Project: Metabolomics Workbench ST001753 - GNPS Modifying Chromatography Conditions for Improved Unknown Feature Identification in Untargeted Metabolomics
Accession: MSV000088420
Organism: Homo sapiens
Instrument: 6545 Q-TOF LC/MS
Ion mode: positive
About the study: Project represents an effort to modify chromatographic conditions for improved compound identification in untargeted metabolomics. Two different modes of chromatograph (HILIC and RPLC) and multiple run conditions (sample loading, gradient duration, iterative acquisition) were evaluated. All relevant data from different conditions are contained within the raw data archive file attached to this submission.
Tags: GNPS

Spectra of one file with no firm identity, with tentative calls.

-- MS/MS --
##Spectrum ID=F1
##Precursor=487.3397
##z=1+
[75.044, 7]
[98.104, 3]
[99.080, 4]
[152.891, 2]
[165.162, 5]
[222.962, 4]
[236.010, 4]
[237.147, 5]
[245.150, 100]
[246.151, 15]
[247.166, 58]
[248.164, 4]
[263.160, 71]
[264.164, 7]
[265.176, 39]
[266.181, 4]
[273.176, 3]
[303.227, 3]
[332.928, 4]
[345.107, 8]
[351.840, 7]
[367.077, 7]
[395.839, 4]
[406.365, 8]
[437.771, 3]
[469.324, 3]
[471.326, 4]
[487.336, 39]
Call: Tentative composition C28H48NaO5+. Confidence 0.53.
Assigned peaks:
- 75.044: C3H7O2+
- 245.150: C14H22NaO2+
- 247.166: C14H24NaO2+
- 263.160: C14H24NaO3+
- 265.176: C14H26NaO3+
- 487.336: C28H48NaO5+ precursor

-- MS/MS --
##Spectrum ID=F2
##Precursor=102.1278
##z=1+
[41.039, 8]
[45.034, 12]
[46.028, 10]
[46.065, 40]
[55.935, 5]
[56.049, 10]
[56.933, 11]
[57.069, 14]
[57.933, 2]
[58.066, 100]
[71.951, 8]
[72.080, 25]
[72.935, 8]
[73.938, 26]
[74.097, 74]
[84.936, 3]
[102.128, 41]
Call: Likely Triethylamine, CCN(CC)CC (C6H15N, [M+H]+). Likely class: Organonitrogen compounds. Confidence 0.79.
Assigned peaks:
- 41.039: C3H5+ loss of C3H11N
- 46.065: C2H8N+ loss of C4H8
- 57.069: C4H9+ loss of C2H7N
- 58.066: C3H8N+ loss of C3H8
- 72.080: C4H10N+ loss of C2H6
- 74.097: C4H12N+ loss of C2H4
- 102.128: C6H16N+ precursor
Ranked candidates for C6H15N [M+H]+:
- Triethylamine, CCN(CC)CC, p=79%
- none of these, p=21%

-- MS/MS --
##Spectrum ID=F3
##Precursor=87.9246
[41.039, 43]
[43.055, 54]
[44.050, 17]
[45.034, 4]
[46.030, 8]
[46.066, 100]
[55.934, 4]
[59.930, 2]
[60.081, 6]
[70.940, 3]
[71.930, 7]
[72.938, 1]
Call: No formula scored well. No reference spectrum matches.

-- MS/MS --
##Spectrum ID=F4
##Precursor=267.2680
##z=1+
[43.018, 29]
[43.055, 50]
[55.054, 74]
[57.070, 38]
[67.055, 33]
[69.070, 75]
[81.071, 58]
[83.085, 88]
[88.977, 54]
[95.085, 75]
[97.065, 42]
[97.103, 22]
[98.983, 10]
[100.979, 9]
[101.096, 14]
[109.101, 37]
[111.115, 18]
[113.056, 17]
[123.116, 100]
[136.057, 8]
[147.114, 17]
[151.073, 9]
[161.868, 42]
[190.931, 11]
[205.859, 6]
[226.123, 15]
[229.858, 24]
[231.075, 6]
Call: The ion is C18H35O+. Confidence 1.00.
Assigned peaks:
- 43.018: C2H3O+
- 43.055: C3H7+
- 55.054: C4H7+
- 57.070: C4H9+
- 67.055: C5H7+
- 69.070: C5H9+
- 83.085: C6H11+
- 95.085: C7H11+
- 97.065: C6H9O+
- 101.096: C6H13O+
- 109.101: C8H13+
- 123.116: C9H15+

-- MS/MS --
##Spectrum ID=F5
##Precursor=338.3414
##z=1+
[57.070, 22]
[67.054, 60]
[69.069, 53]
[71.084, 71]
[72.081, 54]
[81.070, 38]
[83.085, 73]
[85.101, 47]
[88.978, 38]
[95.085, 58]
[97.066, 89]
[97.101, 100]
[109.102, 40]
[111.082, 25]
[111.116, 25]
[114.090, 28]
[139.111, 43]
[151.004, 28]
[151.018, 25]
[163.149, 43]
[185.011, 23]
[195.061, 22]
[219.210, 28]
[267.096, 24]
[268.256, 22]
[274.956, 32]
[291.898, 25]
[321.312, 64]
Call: Likely formula C22H43NO ([M+H]+, ion C22H44NO+).

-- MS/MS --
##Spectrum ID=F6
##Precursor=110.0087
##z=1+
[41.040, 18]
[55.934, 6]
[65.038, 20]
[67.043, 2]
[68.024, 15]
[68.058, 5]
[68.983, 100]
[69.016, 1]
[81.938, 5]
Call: Reads as inorganic or metal-containing ion. Confidence 0.80.

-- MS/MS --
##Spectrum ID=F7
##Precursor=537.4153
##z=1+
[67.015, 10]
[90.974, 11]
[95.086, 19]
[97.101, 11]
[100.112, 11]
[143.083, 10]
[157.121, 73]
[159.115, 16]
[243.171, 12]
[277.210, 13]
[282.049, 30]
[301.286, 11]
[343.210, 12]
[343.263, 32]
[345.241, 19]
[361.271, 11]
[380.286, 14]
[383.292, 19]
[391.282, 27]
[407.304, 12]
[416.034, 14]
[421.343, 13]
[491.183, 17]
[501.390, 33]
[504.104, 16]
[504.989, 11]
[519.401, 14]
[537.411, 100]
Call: By mass alone: 100.112 C6H14N+, 97.101 C7H13+, 95.086 C7H11+. No formula scored well. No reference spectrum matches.

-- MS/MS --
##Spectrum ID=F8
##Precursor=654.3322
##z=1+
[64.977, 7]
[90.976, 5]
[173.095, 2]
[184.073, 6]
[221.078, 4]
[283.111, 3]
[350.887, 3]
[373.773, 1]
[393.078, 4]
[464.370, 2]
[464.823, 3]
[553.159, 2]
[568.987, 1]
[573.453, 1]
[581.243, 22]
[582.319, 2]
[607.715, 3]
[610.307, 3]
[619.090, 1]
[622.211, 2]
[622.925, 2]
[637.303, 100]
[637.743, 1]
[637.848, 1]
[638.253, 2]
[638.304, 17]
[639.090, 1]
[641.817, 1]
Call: Tentative composition C33H54NO8P2+. This spectrum alone may not be enough to confirm it. Confidence 0.60.
Assigned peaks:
- 184.073: C5H15NO4P+
- 581.243: C29H43O8P2+ loss of C4H11N
- 637.303: C33H51O8P2+ loss of NH3
Ranked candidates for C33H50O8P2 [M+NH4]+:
- CC(C)(C)c1ccc(OP2(=O)OCC3(CO2)COP(=O)(Oc2ccc(C(C)(C)C)cc2C(C)(C)C)OC3)c(C(C)(C)C)c1, p=30%
- none of these, p=70%

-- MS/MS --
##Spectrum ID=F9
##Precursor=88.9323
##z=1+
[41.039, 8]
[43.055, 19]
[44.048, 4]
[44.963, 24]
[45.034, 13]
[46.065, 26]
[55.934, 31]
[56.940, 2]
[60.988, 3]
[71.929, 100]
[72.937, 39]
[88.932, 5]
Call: Probably not a sample metabolite as such: iron adduct ion, FeHO2+. Confidence 0.97.

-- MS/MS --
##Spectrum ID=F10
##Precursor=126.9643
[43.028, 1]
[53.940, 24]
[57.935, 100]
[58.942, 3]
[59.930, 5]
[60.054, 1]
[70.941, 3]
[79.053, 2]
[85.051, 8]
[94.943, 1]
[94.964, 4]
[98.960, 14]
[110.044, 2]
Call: Reads as inorganic or metal-containing ion. Confidence 0.80.

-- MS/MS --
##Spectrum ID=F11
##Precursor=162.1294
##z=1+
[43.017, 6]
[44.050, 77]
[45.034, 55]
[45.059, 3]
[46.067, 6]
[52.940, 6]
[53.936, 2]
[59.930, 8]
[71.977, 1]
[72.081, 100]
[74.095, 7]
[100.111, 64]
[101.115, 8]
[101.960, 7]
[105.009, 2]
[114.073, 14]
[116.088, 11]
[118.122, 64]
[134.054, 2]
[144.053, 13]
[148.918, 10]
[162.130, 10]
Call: Neutral losses: C2H6O to 116.088. By mass alone: 100.111 C6H14N+, 72.081 C4H10N+, 44.050 C2H6N+. No formula scored well. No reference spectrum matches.

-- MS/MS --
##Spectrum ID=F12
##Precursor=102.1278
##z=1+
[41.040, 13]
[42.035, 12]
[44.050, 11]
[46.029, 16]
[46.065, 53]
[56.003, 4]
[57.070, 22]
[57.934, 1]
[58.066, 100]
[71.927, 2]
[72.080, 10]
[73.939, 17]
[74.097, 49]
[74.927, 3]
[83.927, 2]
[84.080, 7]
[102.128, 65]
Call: Likely Triethylamine, CCN(CC)CC (C6H15N, [M+H]+). Confidence 0.79.
Assigned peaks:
- 44.050: C2H6N+ loss of C4H10
- 46.065: C2H8N+ loss of C4H8
- 57.070: C4H9+ loss of C2H7N
- 58.066: C3H8N+ loss of C3H8
- 72.080: C4H10N+ loss of C2H6
- 74.097: C4H12N+ loss of C2H4
- 102.128: C6H16N+ precursor
Ranked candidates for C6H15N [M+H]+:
- Triethylamine, CCN(CC)CC, p=79%
- none of these, p=21%

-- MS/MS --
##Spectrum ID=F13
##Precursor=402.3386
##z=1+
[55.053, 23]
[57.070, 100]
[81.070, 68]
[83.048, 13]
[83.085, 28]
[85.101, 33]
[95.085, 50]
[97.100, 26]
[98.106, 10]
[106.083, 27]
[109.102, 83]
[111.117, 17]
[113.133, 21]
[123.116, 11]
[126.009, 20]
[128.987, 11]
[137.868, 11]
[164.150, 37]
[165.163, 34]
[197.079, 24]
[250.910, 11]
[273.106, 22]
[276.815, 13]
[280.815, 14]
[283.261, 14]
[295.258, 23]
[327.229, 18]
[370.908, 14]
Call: By mass alone: 113.133 C8H17+, 111.117 C8H15+, 109.102 C8H13+, 97.100 C7H13+, 95.085 C7H11+, 85.101 C6H13+, 83.085 C6H11+, 81.070 C6H9+, 57.070 C4H9+, 55.053 C4H7+. Candidate ion formulas, none certain: C26H44NO2+ (score 0.42, explains 66%); C23H48NO2S+ (score 0.09, explains 66%). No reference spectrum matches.

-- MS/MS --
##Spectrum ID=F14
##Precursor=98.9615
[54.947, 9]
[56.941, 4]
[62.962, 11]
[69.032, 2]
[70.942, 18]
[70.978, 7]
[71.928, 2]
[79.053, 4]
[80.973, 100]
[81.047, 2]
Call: Reads as inorganic or metal-containing ion. Confidence 0.80.

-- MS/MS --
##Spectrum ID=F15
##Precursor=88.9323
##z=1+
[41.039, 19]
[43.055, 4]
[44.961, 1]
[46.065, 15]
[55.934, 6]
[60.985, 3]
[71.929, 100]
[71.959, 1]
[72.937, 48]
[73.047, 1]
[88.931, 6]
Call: Reads as inorganic or metal-containing ion. Confidence 0.80.

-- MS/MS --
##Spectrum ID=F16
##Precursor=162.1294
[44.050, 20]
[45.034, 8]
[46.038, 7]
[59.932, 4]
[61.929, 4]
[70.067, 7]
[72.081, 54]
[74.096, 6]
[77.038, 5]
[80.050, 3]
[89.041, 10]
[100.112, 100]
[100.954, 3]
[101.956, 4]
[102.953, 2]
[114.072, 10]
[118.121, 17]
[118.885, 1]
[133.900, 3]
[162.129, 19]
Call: By mass alone: 100.112 C6H14N+, 74.096 C4H12N+, 72.081 C4H10N+, 44.050 C2H6N+. No formula scored well. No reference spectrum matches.

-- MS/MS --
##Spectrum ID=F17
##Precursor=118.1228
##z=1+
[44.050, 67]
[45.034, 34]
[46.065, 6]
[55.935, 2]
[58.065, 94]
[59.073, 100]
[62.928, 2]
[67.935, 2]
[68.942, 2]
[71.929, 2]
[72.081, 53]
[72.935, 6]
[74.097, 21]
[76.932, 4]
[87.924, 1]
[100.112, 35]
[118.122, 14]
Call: Likely N,N-Diethylethanolamine, CCN(CC)CCO (C6H15NO, [M+H]+). Likely class: Organonitrogen compounds. Confidence 0.80.
Assigned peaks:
- 44.050: C2H6N+ loss of C4H10O
- 45.034: C2H5O+ loss of C4H11N
- 46.065: C2H8N+ loss of C4H8O
- 58.065: C3H8N+ loss of C3H8O
- 72.081: C4H10N+ loss of C2H6O
- 74.097: C4H12N+ loss of C2H4O
- 100.112: C6H14N+ loss of H2O
- 118.122: C6H16NO+ precursor
Ranked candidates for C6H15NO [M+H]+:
- N,N-Diethylethanolamine, CCN(CC)CCO, p=80%
- none of these, p=20%

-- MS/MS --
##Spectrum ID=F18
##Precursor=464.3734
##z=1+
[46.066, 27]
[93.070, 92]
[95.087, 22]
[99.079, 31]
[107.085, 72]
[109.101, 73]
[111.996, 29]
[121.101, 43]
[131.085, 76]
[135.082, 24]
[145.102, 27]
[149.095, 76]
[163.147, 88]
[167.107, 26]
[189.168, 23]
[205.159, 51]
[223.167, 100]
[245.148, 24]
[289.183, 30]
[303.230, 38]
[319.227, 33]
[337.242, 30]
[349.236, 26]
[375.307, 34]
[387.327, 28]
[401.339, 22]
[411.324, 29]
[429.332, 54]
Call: Tentative composition C28H50NO4+. Confidence 0.83.
Assigned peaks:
- 93.070: C7H9+
- 99.079: C6H11O+
- 107.085: C8H11+
- 109.101: C8H13+
- 121.101: C9H13+
- 131.085: C10H11+
- 145.102: C11H13+
- 163.147: C12H19+
- 167.107: C10H15O2+
- 205.159: C14H21O+
- 303.230: C20H31O2+
- 319.227: C20H31O3+
- 349.236: C21H33O4+
- 387.327: C26H43O2+ loss of C2H7NO2
- 401.339: C27H45O2+ loss of CH5NO2
- 411.324: C28H43O2+ loss of 2 H2O + NH3

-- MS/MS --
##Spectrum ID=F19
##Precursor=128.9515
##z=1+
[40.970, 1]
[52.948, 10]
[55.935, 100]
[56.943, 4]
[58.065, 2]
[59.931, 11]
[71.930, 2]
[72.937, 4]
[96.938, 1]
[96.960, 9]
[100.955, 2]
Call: Reads as inorganic or metal-containing ion. Confidence 0.80.
